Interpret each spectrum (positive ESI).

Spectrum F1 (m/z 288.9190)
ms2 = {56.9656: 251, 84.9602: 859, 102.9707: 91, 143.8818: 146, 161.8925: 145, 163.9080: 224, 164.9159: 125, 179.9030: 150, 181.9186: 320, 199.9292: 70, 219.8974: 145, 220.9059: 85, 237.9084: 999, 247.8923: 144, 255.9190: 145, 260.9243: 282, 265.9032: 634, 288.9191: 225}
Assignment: Reads as inorganic or metal-containing ion. Estimated probability 0.80. RT = 737 s

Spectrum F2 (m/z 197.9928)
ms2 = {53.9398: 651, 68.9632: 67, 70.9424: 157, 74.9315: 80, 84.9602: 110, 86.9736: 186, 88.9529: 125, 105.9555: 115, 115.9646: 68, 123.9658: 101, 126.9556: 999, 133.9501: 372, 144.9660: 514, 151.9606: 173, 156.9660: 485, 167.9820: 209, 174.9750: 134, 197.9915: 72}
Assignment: Reads as inorganic or metal-containing ion. Estimated probability 0.80. RT = 738 s

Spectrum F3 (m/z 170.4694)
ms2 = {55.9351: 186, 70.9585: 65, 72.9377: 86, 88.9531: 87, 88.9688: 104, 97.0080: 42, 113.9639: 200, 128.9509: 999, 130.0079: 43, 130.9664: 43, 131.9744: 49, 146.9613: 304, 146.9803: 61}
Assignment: Reads as inorganic or metal-containing ion. Estimated probability 0.80. RT = 738 s

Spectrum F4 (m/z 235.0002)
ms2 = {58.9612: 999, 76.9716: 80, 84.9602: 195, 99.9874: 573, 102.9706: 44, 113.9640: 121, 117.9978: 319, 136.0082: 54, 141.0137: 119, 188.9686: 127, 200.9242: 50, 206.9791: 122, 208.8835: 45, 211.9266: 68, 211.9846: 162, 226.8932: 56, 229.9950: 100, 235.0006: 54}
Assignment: Reads as inorganic or metal-containing ion. Estimated probability 0.80. RT = 737 s

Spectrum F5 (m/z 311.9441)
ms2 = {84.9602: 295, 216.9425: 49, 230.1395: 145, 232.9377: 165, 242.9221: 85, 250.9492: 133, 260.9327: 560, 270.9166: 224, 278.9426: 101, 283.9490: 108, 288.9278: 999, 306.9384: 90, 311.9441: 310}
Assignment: Reads as inorganic or metal-containing ion. Estimated probability 0.80. RT = 737 s

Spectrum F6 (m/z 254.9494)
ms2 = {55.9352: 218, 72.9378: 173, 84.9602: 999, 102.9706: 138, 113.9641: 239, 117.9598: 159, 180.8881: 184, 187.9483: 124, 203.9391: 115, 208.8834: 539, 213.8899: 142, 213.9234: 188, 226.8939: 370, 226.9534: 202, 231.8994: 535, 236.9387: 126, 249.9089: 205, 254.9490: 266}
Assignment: Probably not a sample metabolite as such: iron adduct ion, FeC4H9NO6S+. Estimated probability 0.77. RT = 737 s

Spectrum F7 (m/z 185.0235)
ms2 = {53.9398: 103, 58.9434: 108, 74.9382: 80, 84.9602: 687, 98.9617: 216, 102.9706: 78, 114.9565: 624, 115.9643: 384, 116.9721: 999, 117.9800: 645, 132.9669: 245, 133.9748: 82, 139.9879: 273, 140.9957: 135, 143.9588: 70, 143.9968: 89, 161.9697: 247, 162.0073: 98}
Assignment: Reads as inorganic or metal-containing ion. Estimated probability 0.80. RT = 737 s

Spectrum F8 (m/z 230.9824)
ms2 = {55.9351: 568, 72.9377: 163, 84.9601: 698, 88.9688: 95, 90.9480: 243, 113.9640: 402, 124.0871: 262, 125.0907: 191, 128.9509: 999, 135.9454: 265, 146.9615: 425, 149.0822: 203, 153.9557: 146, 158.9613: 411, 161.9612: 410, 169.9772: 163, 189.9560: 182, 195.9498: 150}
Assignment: Reads as inorganic or metal-containing ion. Estimated probability 0.80. RT = 738 s

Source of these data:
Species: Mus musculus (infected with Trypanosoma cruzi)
Mass spectrometer: Q Exactive
This injection: health: acute Chagas disease; extract: methanol (100%); latitude and longitude as deposited: 35.19 N, 97.44 W; treatment: vehicle; method: polar C18, positive mode, Q Exactive; material: blood plasma
Project: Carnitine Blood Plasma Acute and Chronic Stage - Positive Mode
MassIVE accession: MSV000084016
